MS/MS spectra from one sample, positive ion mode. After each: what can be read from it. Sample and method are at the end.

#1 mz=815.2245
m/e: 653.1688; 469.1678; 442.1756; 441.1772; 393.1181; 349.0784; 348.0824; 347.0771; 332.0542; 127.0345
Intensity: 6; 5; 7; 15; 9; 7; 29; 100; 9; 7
assignment: C29H33O17+ (C6H10O5 lost); C22H29O11+; -; C21H29O10+; C19H21O9+; C13H17O11+; -; C17H15O8+; -; -
Call: Likely formula C35H42O22 ([M+H]+, ion C35H43O22+). Confidence 0.79. Retention time: 154 s.

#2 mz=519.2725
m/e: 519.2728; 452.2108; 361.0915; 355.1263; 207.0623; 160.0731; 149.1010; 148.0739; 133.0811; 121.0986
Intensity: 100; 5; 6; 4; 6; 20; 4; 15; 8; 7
assignment: C27H39N2O8+ (precursor); -; C18H17O8+ (C9H22N2 lost); -; C6H11N2O6+; -; -; C9H10NO+; -; -
Call: Likely formula C27H38N2O8 ([M+H]+, ion C27H39N2O8+). This scan alone may not settle the call. Confidence 0.72. Retention time: 154 s.

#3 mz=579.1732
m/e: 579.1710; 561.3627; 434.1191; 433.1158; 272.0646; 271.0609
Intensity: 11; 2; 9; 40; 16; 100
assignment: C27H31O14+ (precursor); -; -; -; -; C15H11O5+
Call: [M+H]+ of C27H30O14; a weak lead is Isorhoifolin, CC1OC(OCC2OC(Oc3cc(O)c4c(=O)cc(-c5ccc(O)cc5)oc4c3)C(O)C(O)C2O)C(O)C(O)C1O or something close to it. Confidence 0.68. Retention time: 155 s.
Candidates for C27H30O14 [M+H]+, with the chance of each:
- Isorhoifolin, CC1OC(OCC2OC(Oc3cc(O)c4c(=O)cc(-c5ccc(O)cc5)oc4c3)C(O)C(O)C2O)C(O)C(O)C1O 68%
- not listed 32%

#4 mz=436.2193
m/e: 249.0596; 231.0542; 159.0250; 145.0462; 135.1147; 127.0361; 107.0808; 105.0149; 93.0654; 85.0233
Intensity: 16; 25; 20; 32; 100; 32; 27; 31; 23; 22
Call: Ion formula C19H34NO10+; adduct and structure open. This scan alone may not settle the call. Much of the strong signal is not assigned to this ion. Retention time: 155 s.

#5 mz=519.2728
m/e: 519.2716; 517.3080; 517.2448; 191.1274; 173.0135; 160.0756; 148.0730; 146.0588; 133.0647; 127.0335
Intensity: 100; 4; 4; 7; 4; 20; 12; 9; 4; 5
assignment: C27H39N2O8+ (precursor); -; -; C9H19O4+; -; C10H10NO+; -; C9H8NO+; C9H9O+; -
Call: Likely formula C27H38N2O8 ([M+H]+, ion C27H39N2O8+). This scan alone may not settle the call. Confidence 0.71. Retention time: 155 s.

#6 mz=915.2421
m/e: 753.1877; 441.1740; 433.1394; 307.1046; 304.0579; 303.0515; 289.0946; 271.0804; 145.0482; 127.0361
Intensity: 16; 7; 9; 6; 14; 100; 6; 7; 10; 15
assignment: -; C21H29O10+; C29H21O4+; -; -; C15H11O7+; -; C12H15O7+; C6H9O4+; -
Call: Likely formula C39H46O25 ([M+H]+, ion C39H47O25+). Confidence 0.87. Retention time: 155 s.

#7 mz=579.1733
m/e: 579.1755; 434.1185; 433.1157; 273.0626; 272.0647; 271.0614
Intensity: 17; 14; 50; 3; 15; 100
assignment: C27H31O14+ (precursor); -; -; -; -; C15H11O5+
Call: [M+H]+ of C27H30O14; a weak lead is Isorhoifolin, CC1OC(OCC2OC(Oc3cc(O)c4c(=O)cc(-c5ccc(O)cc5)oc4c3)C(O)C(O)C2O)C(O)C(O)C1O or something close to it. Confidence 0.68. Retention time: 156 s.
Candidates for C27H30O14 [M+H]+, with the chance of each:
- Isorhoifolin, CC1OC(OCC2OC(Oc3cc(O)c4c(=O)cc(-c5ccc(O)cc5)oc4c3)C(O)C(O)C2O)C(O)C(O)C1O 68%
- not listed 32%

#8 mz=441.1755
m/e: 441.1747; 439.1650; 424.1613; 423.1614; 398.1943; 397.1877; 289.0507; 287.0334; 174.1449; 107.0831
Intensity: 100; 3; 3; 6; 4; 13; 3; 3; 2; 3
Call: Tentative composition C19H30NaO10+. This scan alone may not settle the call. Retention time: 156 s.

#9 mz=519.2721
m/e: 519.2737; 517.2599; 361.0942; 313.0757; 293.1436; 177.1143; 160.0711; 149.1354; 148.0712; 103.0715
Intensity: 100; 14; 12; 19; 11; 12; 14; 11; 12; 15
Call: Likely formula C27H38N2O8 ([M+H]+, ion C27H39N2O8+). This scan alone may not settle the call. Confidence 0.72. Retention time: 156 s.

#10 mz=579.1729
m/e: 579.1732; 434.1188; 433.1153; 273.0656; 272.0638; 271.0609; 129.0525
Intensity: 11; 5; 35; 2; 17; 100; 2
assignment: C27H31O14+ (precursor); -; C21H21O10+ (C6H10O4 lost); -; -; C15H11O5+; -
Call: [M+H]+ of C27H30O14; a weak lead is Isorhoifolin, CC1OC(OCC2OC(Oc3cc(O)c4c(=O)cc(-c5ccc(O)cc5)oc4c3)C(O)C(O)C2O)C(O)C(O)C1O or something close to it. Confidence 0.68. Retention time: 158 s.
Candidates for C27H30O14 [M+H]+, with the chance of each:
- Isorhoifolin, CC1OC(OCC2OC(Oc3cc(O)c4c(=O)cc(-c5ccc(O)cc5)oc4c3)C(O)C(O)C2O)C(O)C(O)C1O 68%
- not listed 32%

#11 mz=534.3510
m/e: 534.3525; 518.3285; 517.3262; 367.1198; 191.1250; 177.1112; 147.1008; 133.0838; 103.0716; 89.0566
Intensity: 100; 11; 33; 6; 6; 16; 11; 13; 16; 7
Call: Mass differences fit NH3 to 517.3262. Retention time: 160 s.

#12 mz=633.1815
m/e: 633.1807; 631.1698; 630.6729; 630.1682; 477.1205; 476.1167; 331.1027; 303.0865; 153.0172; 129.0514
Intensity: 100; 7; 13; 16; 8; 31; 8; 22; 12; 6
assignment: C28H34NaO15+ (precursor); -; -; -; -; -; C14H19O9+; C16H15O6+; C7H5O4+; C4H10NaO3+
Call: [M+Na]+ of C28H34O15; probably COc1cc(C2CC(=O)c3c(O)cc(OC4OC(CO)C(O)C(O)C4OC4OC(C)C(O)C(O)C4O)cc3O2)ccc1O or a near isomer. Confidence 0.80. Retention time: 160 s.
Candidates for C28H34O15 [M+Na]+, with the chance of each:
- Hesperidin, COc1ccc(C2CC(=O)c3c(O)cc(OC4OC(COC5OC(C)C(O)C(O)C5O)C(O)C(O)C4O)cc3O2)cc1O 30%
- Neohesperidin, COc1ccc(C2CC(=O)c3c(O)cc(OC4OC(CO)C(O)C(O)C4OC4OC(C)C(O)C(O)C4O)cc3O2)cc1O 9%
- Clematin, COc1cc(C2CC(=O)c3c(O)cc(OC4OC(COC5OC(C)C(O)C(O)C5O)C(O)C(O)C4O)cc3O2)ccc1O 7%
- COc1cc(C2CC(=O)c3c(O)cc(OC4OC(CO)C(O)C(O)C4OC4OC(C)C(O)C(O)C4O)cc3O2)ccc1O 5%
- COc1ccc(C=CC(=O)c2c(O)cc(OC3OC(CO)C(O)C(O)C3OC3OC(C)C(O)C(O)C3O)cc2O)cc1O 4%
- not listed 45%

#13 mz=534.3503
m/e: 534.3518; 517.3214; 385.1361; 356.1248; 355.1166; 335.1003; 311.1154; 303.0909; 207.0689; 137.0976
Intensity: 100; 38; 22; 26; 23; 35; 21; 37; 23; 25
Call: Tentative composition C23H52NO12+. This scan alone may not settle the call. Much of the strong signal is not assigned to this ion. Retention time: 162 s.

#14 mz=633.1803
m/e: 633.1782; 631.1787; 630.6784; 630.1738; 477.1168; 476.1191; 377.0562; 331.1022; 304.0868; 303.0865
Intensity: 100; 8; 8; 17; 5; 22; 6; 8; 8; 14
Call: Ion formula C28H34NaO15+; adduct and structure open. Retention time: 162 s.

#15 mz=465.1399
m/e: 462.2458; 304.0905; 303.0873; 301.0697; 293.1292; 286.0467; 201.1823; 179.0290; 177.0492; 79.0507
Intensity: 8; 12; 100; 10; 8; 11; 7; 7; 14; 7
assignment: -; -; C16H15O6+ (C6H10O5 lost); C16H13O6+ (C6H12O5 lost); -; -; -; -; -; -
Call: Likely formula C22H24O11 ([M+H]+, ion C22H25O11+). Likely class: Flavonoids. Confidence 0.82. Retention time: 163 s.
Candidates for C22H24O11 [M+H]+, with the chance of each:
- COc1ccc(C2CC(=O)c3c(cc(O)cc3OC3OC(CO)C(O)C(O)C3O)O2)cc1O 5%
- COc1cc(C2CC(=O)c3c(O)cc(OC4OC(CO)C(O)C(O)C4O)cc3O2)ccc1O 5%
- not listed 90%

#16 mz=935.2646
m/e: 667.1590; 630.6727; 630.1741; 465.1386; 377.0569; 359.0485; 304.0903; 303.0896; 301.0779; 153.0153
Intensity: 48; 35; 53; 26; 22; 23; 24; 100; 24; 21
assignment: C22H35O23+; -; -; C22H25O11+; -; -; -; C9H19O11+; C9H17O11+; -
Call: Tentative composition C39H51O26+. This scan alone may not settle the call. Confidence 0.78. Retention time: 165 s.
Candidates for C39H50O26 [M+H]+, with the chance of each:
- CC1OC(OC2C(O)C(CO)OC(OCC3OC(Oc4c(-c5ccc(O)c(O)c5)oc5cc(O)cc(O)c5c4=O)C(O)C(O)C3O)C2O)C(O)C(OC2OC(CO)C(O)C(O)C2O)C1O 5%
- Quercetin 3-sophorotrioside 7-rhamnoside, CC1OC(Oc2cc(O)c3c(=O)c(OC4OC(CO)C(O)C(O)C4OC4OC(CO)C(O)C(O)C4OC4OC(CO)C(O)C(O)C4O)c(-c4ccc(O)c(O)c4)oc3c2)C(O)C(O)C1O 4%
- CC1OC(OCC2OC(OC3C(OC4C(Oc5c(-c6ccc(O)c(O)c6)oc6cc(O)cc(O)c6c5=O)OC(CO)C(O)C4O)OC(CO)C(O)C3O)C(O)C(O)C2O)C(O)C(O)C1O 3%
- CC1OC(OCC2OC(Oc3c(-c4ccc(O)c(O)c4)oc4cc(O)cc(O)c4c3=O)C(OC3OC(CO)C(O)C(O)C3OC3OC(CO)C(O)C(O)C3O)C(O)C2O)C(O)C(O)C1O 3%
- CC1OC(OCC2OC(Oc3c(-c4ccc(O)c(O)c4)oc4cc(OC5OC(CO)C(O)C(O)C5OC5OC(CO)C(O)C(O)C5O)cc(O)c4c3=O)C(O)C(O)C2O)C(O)C(O)C1O 3%
- not listed 82%

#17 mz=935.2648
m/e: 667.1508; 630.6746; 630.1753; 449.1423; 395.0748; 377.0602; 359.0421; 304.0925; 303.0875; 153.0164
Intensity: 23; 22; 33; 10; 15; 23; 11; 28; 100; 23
assignment: -; -; -; C22H25O10+; C21H15O8+; -; C10H15O14+; -; C16H15O6+; C7H5O4+
Call: Ion formula C39H51O26+; adduct and structure open. This scan alone may not settle the call. Confidence 0.93. Retention time: 166 s.

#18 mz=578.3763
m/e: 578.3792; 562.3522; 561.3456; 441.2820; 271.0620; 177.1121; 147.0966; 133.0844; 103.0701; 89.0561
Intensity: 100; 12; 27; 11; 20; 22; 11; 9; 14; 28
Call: Mass differences fit NH3 to 561.3456. Retention time: 166 s.

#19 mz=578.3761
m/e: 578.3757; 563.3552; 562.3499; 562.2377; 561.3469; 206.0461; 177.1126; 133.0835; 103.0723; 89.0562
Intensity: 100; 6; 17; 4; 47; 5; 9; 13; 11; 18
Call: Tentative composition C25H56NO13+. This scan alone may not settle the call. Retention time: 168 s.

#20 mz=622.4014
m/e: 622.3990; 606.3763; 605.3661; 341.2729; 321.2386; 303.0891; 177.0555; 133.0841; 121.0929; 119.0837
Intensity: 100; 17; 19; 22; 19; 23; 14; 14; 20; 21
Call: Tentative composition C27H60NO14+. This scan alone may not settle the call. Retention time: 168 s.

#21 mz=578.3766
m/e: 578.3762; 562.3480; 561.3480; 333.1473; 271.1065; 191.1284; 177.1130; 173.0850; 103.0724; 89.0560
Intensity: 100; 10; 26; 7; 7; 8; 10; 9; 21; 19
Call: Ion formula C25H56NO13+; adduct and structure open. This scan alone may not settle the call. Retention time: 169 s.

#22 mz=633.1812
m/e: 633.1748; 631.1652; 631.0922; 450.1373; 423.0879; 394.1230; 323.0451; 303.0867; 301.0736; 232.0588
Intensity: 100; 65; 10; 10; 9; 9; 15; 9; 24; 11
assignment: C28H34NaO15+ (precursor); -; -; -; -; -; -; C16H15O6+; C9H17O11+; -
Call: Tentative composition C28H34NaO15+. This scan alone may not settle the call. Confidence 0.84. Retention time: 169 s.

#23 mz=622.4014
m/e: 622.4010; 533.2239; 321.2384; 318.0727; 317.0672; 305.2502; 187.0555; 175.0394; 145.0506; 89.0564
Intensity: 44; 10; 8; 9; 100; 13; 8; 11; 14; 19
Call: Tentative composition C27H60NO14+. This scan alone may not settle the call. Retention time: 171 s.

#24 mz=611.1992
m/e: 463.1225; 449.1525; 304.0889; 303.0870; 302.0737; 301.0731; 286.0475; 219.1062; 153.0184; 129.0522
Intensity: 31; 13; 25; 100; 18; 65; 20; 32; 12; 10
assignment: C22H23O11+ (C6H12O4 lost); -; -; C16H15O6+; -; C9H17O11+; -; -; C7H5O4+; -
Call: [M+H]+ of C28H34O15; probably Hesperidin, COc1ccc(C2CC(=O)c3c(O)cc(OC4OC(COC5OC(C)C(O)C(O)C5O)C(O)C(O)C4O)cc3O2)cc1O or a near isomer. Confidence 0.77. Retention time: 172 s.
Candidates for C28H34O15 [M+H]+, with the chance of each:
- Hesperidin, COc1ccc(C2CC(=O)c3c(O)cc(OC4OC(COC5OC(C)C(O)C(O)C5O)C(O)C(O)C4O)cc3O2)cc1O 33%
- Neohesperidin, COc1ccc(C2CC(=O)c3c(O)cc(OC4OC(CO)C(O)C(O)C4OC4OC(C)C(O)C(O)C4O)cc3O2)cc1O 4%
- Clematin, COc1cc(C2CC(=O)c3c(O)cc(OC4OC(COC5OC(C)C(O)C(O)C5O)C(O)C(O)C4O)cc3O2)ccc1O 4%
- COc1ccc(C=CC(=O)c2c(O)cc(OC3OC(CO)C(O)C(O)C3OC3OC(C)C(O)C(O)C3O)cc2O)cc1O 4%
- not listed 55%

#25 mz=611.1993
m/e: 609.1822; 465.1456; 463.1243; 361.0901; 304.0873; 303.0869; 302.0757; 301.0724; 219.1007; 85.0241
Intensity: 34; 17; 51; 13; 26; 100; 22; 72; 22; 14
assignment: -; -; C22H23O11+ (C6H12O4 lost); C18H17O8+; -; C16H15O6+; -; C16H13O6+; C13H15O3+; -
Call: [M+H]+ of C28H34O15; probably Hesperidin, COc1ccc(C2CC(=O)c3c(O)cc(OC4OC(COC5OC(C)C(O)C(O)C5O)C(O)C(O)C4O)cc3O2)cc1O or a near isomer. Likely class: Flavonoids. Confidence 0.78. Retention time: 173 s.
Candidates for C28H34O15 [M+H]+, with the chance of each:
- Hesperidin, COc1ccc(C2CC(=O)c3c(O)cc(OC4OC(COC5OC(C)C(O)C(O)C5O)C(O)C(O)C4O)cc3O2)cc1O 33%
- Neohesperidin, COc1ccc(C2CC(=O)c3c(O)cc(OC4OC(CO)C(O)C(O)C4OC4OC(C)C(O)C(O)C4O)cc3O2)cc1O 4%
- Clematin, COc1cc(C2CC(=O)c3c(O)cc(OC4OC(COC5OC(C)C(O)C(O)C5O)C(O)C(O)C4O)cc3O2)ccc1O 4%
- COc1ccc(C=CC(=O)c2c(O)cc(OC3OC(CO)C(O)C(O)C3OC3OC(C)C(O)C(O)C3O)cc2O)cc1O 4%
- not listed 55%

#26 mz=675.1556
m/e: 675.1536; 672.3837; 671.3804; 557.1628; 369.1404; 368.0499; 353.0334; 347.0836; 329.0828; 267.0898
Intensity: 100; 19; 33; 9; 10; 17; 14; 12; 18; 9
assignment: C29H32NaO17+ (precursor); -; -; -; C14H25O11+; -; -; -; -; -
Call: Tentative composition C29H32NaO17+. This scan alone may not settle the call. Confidence 0.90. Retention time: 174 s.

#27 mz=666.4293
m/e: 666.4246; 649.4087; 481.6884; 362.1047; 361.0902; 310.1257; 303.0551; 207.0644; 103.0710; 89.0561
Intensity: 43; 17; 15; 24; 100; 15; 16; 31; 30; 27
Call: Tentative composition C29H64NO15+. This scan alone may not settle the call. Retention time: 174 s.

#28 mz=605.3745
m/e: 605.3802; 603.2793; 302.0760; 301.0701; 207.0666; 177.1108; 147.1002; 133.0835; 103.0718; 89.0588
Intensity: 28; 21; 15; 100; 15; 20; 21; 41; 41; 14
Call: Tentative composition C27H57O14+. This scan alone may not settle the call. Retention time: 174 s.

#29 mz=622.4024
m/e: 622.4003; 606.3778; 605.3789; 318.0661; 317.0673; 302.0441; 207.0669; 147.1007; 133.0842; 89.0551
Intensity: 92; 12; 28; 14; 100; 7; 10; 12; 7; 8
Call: Tentative composition C27H60NO14+. Retention time: 175 s.

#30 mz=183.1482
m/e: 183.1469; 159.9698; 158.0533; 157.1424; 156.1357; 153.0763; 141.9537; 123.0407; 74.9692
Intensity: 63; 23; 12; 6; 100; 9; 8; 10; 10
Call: Ion formula C10H19N2O+; adduct and structure open. This scan alone may not settle the call. Much of the strong signal is not assigned to this ion. Retention time: 176 s.

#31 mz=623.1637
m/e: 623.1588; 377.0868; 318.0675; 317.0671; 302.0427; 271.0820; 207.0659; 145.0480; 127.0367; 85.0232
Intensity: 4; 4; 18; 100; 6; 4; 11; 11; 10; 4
assignment: C28H31O16+ (precursor); -; -; C16H13O7+; -; -; C11H11O4+; C6H9O4+; -; -
Call: [M+H]+ of C28H30O16; a weak lead is COc1cc(-c2oc3cc(O)cc(O)c3c(=O)c2OC2OC(COC(=O)CC(C)(O)CC(=O)O)C(O)C(O)C2O)ccc1O or something close to it. Confidence 0.56. Retention time: 177 s.
Candidates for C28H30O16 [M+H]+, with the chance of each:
- COc1cc(-c2oc3cc(O)cc(O)c3c(=O)c2OC2OC(COC(=O)CC(C)(O)CC(=O)O)C(O)C(O)C2O)ccc1O 56%
- not listed 44%

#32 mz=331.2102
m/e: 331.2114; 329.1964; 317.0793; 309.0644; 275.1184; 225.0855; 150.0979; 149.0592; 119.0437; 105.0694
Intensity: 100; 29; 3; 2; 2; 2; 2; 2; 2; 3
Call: Tentative composition C15H32NaO6+. Another ion of the same compound would help confirm this. Retention time: 177 s.

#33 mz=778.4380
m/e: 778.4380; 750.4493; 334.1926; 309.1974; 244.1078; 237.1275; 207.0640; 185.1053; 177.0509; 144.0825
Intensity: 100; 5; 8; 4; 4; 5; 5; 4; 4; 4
assignment: C32H69NNaO18+ (precursor); -; -; -; -; C17H17O+; -; -; -; -
Call: Tentative composition C32H69NNaO18+. Another ion of the same compound would help confirm this. Confidence 0.64. Retention time: 178 s.

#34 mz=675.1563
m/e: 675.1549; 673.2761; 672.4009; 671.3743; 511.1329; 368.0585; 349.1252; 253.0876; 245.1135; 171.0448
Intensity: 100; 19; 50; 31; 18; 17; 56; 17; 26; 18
assignment: C29H32NaO17+ (precursor); -; -; -; -; -; -; -; C13H18NaO3+; C11H7O2+
Call: Tentative composition C29H32NaO17+. This scan alone may not settle the call. Confidence 0.87. Retention time: 178 s.

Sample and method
Organism or sample type: Citrus sinensis
Mass spectrometer: maXis 4G
Extract: ethanol (100%)
Material: leaf
Dataset: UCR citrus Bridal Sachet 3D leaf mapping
